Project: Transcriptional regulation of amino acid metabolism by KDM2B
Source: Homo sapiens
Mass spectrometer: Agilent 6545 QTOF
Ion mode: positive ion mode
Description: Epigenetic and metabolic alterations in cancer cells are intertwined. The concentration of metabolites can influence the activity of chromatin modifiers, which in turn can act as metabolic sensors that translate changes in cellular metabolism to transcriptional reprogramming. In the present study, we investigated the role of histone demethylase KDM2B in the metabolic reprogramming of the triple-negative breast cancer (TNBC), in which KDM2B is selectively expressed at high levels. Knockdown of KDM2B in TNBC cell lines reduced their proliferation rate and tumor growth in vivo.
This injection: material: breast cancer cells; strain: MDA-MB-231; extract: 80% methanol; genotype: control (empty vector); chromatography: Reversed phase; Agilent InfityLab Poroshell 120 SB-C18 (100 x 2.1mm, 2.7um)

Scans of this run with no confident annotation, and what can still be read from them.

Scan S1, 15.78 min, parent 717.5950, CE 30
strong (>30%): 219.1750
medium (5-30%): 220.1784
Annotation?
Ranked ion formulas (unconfirmed): C44H81N2O3S+, score 0.14. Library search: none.

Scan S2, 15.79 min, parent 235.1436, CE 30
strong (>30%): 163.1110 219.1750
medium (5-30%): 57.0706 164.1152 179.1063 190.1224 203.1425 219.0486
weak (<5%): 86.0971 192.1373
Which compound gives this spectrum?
Tentative composition C13H19N2O2+.

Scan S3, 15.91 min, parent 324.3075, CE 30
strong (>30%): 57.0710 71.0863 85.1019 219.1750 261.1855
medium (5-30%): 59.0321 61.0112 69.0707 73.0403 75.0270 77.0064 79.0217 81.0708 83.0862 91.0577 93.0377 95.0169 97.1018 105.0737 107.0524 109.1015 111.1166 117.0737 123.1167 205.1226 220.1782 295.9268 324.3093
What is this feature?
Low-mass fragments fit 109.1015 C8H13+, 97.1018 C7H13+, 85.1019 C6H13+, 83.0862 C6H11+, 73.0403 C2H5N2O+, 71.0863 C5H11+. Formula: undetermined. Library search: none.

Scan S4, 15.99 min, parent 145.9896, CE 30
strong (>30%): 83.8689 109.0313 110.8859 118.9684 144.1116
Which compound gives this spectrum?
Likely inorganic or metal-containing ion.

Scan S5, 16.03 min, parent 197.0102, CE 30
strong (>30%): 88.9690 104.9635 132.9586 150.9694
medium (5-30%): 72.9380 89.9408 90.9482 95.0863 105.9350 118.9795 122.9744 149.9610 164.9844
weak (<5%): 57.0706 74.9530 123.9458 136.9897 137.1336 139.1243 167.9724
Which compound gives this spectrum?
Likely inorganic or metal-containing ion.

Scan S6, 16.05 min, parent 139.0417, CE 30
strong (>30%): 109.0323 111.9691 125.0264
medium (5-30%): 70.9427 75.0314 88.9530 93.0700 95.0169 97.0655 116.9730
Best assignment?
Losses from the precursor: CH2O to 109.0323. Formula: undetermined. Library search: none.

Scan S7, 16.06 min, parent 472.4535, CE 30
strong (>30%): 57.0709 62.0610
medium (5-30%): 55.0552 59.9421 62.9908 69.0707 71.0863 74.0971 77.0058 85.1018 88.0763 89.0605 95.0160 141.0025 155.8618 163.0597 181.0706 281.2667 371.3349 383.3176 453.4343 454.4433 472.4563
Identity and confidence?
Low-mass fragments fit 89.0605 C4H9O2+, 88.0763 C4H10NO+, 85.1018 C6H13+, 74.0971 C4H12N+, 71.0863 C5H11+. Formula: undetermined. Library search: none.

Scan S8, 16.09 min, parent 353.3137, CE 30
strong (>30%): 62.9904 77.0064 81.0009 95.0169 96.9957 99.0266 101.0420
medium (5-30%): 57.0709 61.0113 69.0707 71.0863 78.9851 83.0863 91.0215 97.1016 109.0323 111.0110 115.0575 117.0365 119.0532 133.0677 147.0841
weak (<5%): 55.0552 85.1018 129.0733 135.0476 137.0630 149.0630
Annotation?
Low-mass fragments fit 97.1016 C7H13+, 83.0863 C6H11+, 71.0863 C5H11+. Formula: undetermined. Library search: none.

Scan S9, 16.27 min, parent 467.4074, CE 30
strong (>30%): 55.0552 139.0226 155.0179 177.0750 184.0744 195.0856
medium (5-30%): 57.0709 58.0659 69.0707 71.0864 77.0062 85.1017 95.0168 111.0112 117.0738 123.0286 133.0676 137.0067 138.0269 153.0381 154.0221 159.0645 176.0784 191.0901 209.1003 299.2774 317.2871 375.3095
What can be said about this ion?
Low-mass fragments fit 85.1017 C6H13+. Formula: undetermined. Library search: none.

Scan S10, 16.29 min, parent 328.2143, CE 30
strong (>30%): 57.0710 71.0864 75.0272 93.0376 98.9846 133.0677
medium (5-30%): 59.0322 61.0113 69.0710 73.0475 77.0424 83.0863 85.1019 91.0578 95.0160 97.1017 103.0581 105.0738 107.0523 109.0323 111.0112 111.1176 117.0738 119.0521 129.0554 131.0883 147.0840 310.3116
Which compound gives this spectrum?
Low-mass fragments fit 129.0554 C6H9O3+, 111.1176 C8H15+, 97.1017 C7H13+, 85.1019 C6H13+, 83.0863 C6H11+. Formula: undetermined. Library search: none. The spectrum may be mixed.

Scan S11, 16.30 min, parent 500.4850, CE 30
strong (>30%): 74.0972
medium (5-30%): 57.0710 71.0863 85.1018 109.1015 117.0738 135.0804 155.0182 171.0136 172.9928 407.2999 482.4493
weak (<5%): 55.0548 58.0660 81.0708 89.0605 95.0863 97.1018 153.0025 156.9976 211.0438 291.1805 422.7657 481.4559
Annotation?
Low-mass fragments fit 109.1015 C8H13+, 85.1018 C6H13+, 74.0972 C4H12N+, 71.0863 C5H11+. Formula: undetermined. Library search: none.

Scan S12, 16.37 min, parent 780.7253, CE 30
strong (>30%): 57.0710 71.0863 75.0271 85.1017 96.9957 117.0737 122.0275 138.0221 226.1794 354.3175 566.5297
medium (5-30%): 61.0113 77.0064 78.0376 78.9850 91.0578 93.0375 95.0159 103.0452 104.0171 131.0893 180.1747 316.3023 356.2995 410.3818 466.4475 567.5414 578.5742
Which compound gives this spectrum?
Low-mass fragments fit 85.1017 C6H13+, 71.0863 C5H11+. Formula: undetermined. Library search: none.

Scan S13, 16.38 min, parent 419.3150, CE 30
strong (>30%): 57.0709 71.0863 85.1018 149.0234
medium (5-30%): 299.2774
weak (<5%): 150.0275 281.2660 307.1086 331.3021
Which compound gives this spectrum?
Low-mass fragments fit 85.1018 C6H13+, 71.0863 C5H11+. Formula: undetermined. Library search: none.

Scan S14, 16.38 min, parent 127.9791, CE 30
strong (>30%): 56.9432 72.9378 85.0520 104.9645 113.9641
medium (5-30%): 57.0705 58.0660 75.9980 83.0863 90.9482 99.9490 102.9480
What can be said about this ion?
Likely inorganic or metal-containing ion.

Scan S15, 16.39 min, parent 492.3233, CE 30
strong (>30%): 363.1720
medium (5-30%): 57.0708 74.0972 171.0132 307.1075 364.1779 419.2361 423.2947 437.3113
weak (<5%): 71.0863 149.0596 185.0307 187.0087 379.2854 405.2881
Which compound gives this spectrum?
Tentative composition C28H47NO4P+.
